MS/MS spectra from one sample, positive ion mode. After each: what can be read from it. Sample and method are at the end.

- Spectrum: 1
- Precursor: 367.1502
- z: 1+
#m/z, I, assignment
126.0551, 7, C6H8NO2+
130.0653, 7, C9H8N+
132.0811, 7, C9H10N+
144.0810, 14, C10H10N+
146.0602, 7, C9H8NO+
156.0816, 12, C11H10N+
188.0708, 55, C11H10NO2+
202.0863, 13, C12H12NO2+
218.0661, 8, C8H12NO6+
229.0975, 100, C13H13N2O2+
230.1009, 9, 
254.0815, 10, C15H12NO3+
258.1128, 18, C15H16NO3+
271.1081, 13, C15H15N2O3+ (C2H8O4 lost)
276.1234, 19, C15H18NO4+ (C2H5NO3 lost)
303.1346, 10, C16H19N2O4+ (CH2O2 + H2O lost)
313.1190, 6, C17H17N2O4+ (3 H2O lost)
314.1027, 6, C17H16NO5+ (2 H2O + NH3 lost)
327.0040, 7, 
331.1292, 25, C17H19N2O5+ (2 H2O lost)
332.1133, 48, C17H18NO6+ (H2O + NH3 lost)
349.1397, 31, C17H21N2O6+ (H2O lost)
Likely 1-beta-D-Glucopyranosyl-L-tryptophan, NC(Cc1cn(C2OC(CO)C(O)C(O)C2O)c2ccccc12)C(=O)O or a close isomer (C17H22N2O7, [M+H]+). It comes off at 62 s.
Possible structures for C17H22N2O7 [M+H]+ (probability): Tryptophan 2-C-mannoside, NC(Cc1c(C2OC(CO)C(O)C(O)C2O)[nH]c2ccccc12)C(=O)O (30%); 1-beta-D-Glucopyranosyl-L-tryptophan, NC(Cc1cn(C2OC(CO)C(O)C(O)C2O)c2ccccc12)C(=O)O (22%); O=C(O)C1Cc2c([nH]c3ccccc23)C(C(O)C(O)C(O)C(O)CO)N1 (3%); not listed (45%)

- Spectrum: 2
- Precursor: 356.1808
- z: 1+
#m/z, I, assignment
100.0757, 11, C5H10NO+
102.0551, 10, C4H8NO2+
116.0707, 58, C5H10NO2+
129.1024, 20, C6H13N2O+
130.0864, 18, C6H12NO2+
146.0813, 37, C6H12NO3+
147.1128, 10, C6H15N2O2+
153.1388, 26, C9H17N2+
178.0725, 21, 
181.1336, 18, C10H17N2O+
183.1129, 56, C9H15N2O2+
195.1130, 11, C10H15N2O2+
209.1286, 25, C11H17N2O2+
211.1079, 28, C10H15N2O3+
224.0781, 100, 
239.1028, 56, C11H15N2O4+
241.1184, 11, C11H17N2O4+
259.1291, 53, C11H19N2O5+ (C5H7NO lost)
271.0376, 10, 
289.0482, 15, 
315.0639, 11, 
356.1820, 52, C16H26N3O6+ (precursor)
Likely formula C16H25N3O6 ([M+H]+, ion C16H26N3O6+). It comes off at 41 s.

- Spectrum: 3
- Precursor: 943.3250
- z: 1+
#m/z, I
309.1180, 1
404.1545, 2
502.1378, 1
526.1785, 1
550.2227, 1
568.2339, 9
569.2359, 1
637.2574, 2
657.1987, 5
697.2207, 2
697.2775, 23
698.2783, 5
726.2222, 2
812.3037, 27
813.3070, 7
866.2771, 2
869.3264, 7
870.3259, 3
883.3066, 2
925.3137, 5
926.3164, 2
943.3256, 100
Neutral losses: H2O to 925.3137, C2H2O3 to 869.3264. It comes off at 43 s.

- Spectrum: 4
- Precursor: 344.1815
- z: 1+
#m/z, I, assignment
102.0551, 4, C4H8NO2+
116.0707, 10, C5H10NO2+
129.1024, 4, C6H13N2O+
144.0658, 4, 
148.0606, 9, C5H10NO4+
169.1337, 100, C9H17N2O+
170.1370, 7, 
183.1130, 6, C9H15N2O2+
197.0923, 10, C9H13N2O3+
197.1286, 57, C10H17N2O2+
198.1319, 4, 
199.1078, 15, C9H15N2O3+
201.1233, 3, 
211.1079, 6, C10H15N2O3+
215.1393, 4, C10H19N2O3+
227.1029, 15, C10H15N2O4+
229.1186, 8, C10H17N2O4+
231.0979, 7, C9H15N2O5+
245.1136, 4, C10H17N2O5+ (C5H9NO lost)
247.1291, 19, C10H19N2O5+ (C5H7NO lost)
300.2041, 3, 
344.1816, 21, C15H26N3O6+ (precursor)
[M+H]+ of C15H25N3O6; a weak lead is Pro-Val-Glu, CC(C)C(NC(=O)C1CCCN1)C(=O)NC(CCC(=O)O)C(=O)O or something close to it. It comes off at 37 s.

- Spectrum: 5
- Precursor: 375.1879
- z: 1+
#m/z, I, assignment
129.0660, 29, C5H9N2O2+
132.1020, 56, C6H14NO2+
133.0609, 62, C4H9N2O3+
187.0715, 16, C7H11N2O4+
189.1235, 21, C8H17N2O3+
198.0875, 20, C8H12N3O3+
199.0714, 15, C8H11N2O4+
201.1235, 33, C9H17N2O3+
209.0560, 18, 
216.0981, 18, C8H14N3O4+
226.0825, 50, C9H12N3O4+
240.1349, 20, C11H18N3O3+
243.1344, 19, C11H19N2O4+
244.0930, 82, C9H14N3O5+
245.0957, 45, 
247.1292, 23, C10H19N2O5+
294.1452, 49, C14H20N3O4+ (CH7NO3 lost)
304.1506, 16, C12H22N3O6+ (C3H5NO lost)
311.1723, 29, C14H23N4O4+ (CH2O2 + H2O lost)
312.1562, 34, C14H22N3O5+ (CH5NO2 lost)
357.0754, 18, 
357.1775, 100, C15H25N4O6+ (H2O lost)
[M+H]+ of C15H26N4O7; a weak lead is Gln-Asp-Ile, CCC(C)C(NC(=O)C(CC(=O)O)NC(=O)C(N)CCC(N)=O)C(=O)O or something close to it. It comes off at 54 s.

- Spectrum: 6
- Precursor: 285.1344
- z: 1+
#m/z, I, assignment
110.0714, 14, C5H8N3+
116.0706, 1, C5H10NO2+
120.0809, 4, C8H10N+
126.0550, 1, C6H8NO2+
127.0868, 2, C6H11N2O+
138.0663, 1, C6H8N3O+
143.0817, 2, C6H11N2O2+
164.9846, 2, 
166.0613, 10, C7H8N3O2+
172.9772, 1, 
173.0921, 1, 
183.1129, 2, 
185.1285, 1, 
197.0920, 1, 
212.1184, 11, C13H14N3+ (C2H3NO2 lost)
240.1134, 2, C14H14N3O+ (CH3NO lost)
240.1339, 1, 
244.9514, 8, 
257.1400, 14, C14H17N4O+ (CO lost)
258.1441, 1, 
268.1085, 6, C15H14N3O2+ (NH3 lost)
285.1348, 100, C15H17N4O2+ (precursor)
[M+H]+ of C15H16N4O2; a weak lead is CYCLO(-HIS-PHE), O=C1NC(Cc2cnc[nH]2)C(=O)NC1Cc1ccccc1 or something close to it. Class: Carboxylic acids and derivatives. It comes off at 49 s.
Possible structures (probability): CYCLO(-HIS-PHE), O=C1NC(Cc2cnc[nH]2)C(=O)NC1Cc1ccccc1 as [M+H]+ (63%); Phe-his, NC(Cc1ccccc1)C(=O)NC(Cc1cnc[nH]1)C(=O)O as [M+H-H2O]+ (7%); not listed (30%)

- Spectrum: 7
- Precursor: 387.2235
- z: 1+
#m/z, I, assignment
110.0966, 32, C7H12N+
111.0918, 5, C6H11N2+
116.0706, 9, C5H10NO2+
118.0864, 4, C5H12NO2+
127.1232, 24, C7H15N2+
129.1025, 7, C6H13N2O+
138.0916, 4, C8H12NO+
155.1181, 54, C8H15N2O+
167.0817, 13, C8H11N2O2+
167.1181, 8, C9H15N2O+
173.0921, 9, C7H13N2O3+
195.1129, 10, C10H15N2O2+
212.1395, 12, C10H18N3O2+
213.1236, 12, C10H17N2O3+
215.1391, 11, C10H19N2O3+
227.1396, 4, C11H19N2O3+
230.1504, 17, C10H20N3O3+
326.2079, 66, C16H28N3O4+ (CH3NO2 lost)
327.2115, 10, 
343.2345, 100, C16H31N4O4+ (CO2 lost)
344.2378, 13, 
387.2259, 45, C17H31N4O6+ (precursor)
Likely formula C17H30N4O6 ([M+H]+, ion C17H31N4O6+). This scan alone may not settle the call. It comes off at 62 s.

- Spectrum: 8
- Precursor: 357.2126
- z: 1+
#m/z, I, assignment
116.0707, 11, C5H10NO2+
129.1023, 59, C6H13N2O+
130.0864, 17, C6H12NO2+
132.1022, 9, C6H14NO2+
141.1024, 6, C7H13N2O+
147.1129, 36, C6H15N2O2+
153.1388, 22, C9H17N2+
181.1337, 19, C10H17N2O+
183.1495, 7, C10H19N2O+
185.1288, 5, C9H17N2O2+
209.0924, 6, C10H13N2O3+
209.1286, 25, C11H17N2O2+
210.1320, 6, 
211.1080, 24, C10H15N2O3+
211.1444, 6, C11H19N2O2+
227.1029, 15, C10H15N2O4+
244.1295, 7, C10H18N3O4+
244.1654, 4, C11H22N3O3+
259.1290, 8, C11H19N2O5+ (C5H10N2 lost)
339.0862, 4, 
339.2023, 4, C16H27N4O4+ (H2O lost)
357.2133, 100, C16H29N4O5+ (precursor)
Likely formula C16H28N4O5 ([M+H]+, ion C16H29N4O5+). This scan alone may not settle the call. It comes off at 37 s.

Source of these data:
Instrument: Q Exactive
Run type: medium control
Extract: methanol-water (1:1)
Method: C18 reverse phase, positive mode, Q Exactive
Study: Populus trees 153 microbial isolates
MassIVE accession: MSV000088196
